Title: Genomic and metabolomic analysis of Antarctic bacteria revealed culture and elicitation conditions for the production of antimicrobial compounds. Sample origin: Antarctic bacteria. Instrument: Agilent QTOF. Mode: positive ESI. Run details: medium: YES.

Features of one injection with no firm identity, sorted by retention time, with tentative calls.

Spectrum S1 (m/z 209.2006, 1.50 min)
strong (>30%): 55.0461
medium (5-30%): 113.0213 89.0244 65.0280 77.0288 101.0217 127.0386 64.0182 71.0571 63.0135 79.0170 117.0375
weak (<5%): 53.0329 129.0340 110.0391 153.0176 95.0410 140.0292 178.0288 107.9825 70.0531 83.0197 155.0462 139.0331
The ion is C13H25N2+. This scan alone may not settle the call. Much of the strong signal is not assigned to this ion.

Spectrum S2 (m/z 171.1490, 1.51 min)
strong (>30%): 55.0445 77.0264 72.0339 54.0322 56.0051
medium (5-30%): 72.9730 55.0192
Ion formula probably C9H19N2O+. This scan alone may not settle the call. Much of the strong signal is not assigned to this ion.

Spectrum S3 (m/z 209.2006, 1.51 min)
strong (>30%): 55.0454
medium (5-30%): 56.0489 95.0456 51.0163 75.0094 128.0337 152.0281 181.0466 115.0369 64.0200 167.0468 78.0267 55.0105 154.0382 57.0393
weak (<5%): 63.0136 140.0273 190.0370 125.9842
Ion formula probably C13H25N2+. This scan alone may not settle the call. Much of the strong signal is not assigned to this ion.

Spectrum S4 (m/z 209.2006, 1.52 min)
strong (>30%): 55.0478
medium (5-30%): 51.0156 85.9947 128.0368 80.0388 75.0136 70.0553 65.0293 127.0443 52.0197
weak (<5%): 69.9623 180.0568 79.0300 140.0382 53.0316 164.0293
The ion is C13H25N2+. This scan alone may not settle the call. Much of the strong signal is not assigned to this ion.

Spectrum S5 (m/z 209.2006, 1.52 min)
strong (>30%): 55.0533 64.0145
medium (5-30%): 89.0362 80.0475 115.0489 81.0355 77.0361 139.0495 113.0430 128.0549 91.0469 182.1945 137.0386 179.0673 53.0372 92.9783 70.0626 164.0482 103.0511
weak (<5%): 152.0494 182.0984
Ion formula probably C13H25N2+. Much of the strong signal is not assigned to this ion.

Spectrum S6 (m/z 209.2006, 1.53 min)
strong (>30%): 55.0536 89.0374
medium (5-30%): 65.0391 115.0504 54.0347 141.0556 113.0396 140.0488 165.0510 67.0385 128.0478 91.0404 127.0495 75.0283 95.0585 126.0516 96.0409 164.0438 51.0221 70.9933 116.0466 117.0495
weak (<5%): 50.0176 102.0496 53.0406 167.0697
Ion formula probably C13H25N2+. Confidence 0.60.
Annotated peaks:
  51.0221 = C4H3+
  54.0347 = C3H4N+
  55.0536 = C4H7+
  65.0391 = C5H5+
  89.0374 = C7H5+
  95.0585 = C5H7N2+

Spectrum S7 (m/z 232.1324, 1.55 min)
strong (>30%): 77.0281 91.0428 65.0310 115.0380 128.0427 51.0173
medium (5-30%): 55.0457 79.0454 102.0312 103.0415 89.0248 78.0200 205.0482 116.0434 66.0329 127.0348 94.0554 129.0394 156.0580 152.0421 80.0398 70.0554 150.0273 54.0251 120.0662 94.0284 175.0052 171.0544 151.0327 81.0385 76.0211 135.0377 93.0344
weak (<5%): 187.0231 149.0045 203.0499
Ion formula probably C14H18NO2+. Much of the strong signal is not assigned to this ion.

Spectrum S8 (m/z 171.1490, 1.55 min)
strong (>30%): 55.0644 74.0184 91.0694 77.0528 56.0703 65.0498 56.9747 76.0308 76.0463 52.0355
The ion is C9H19N2O+. This scan alone may not settle the call. Much of the strong signal is not assigned to this ion.
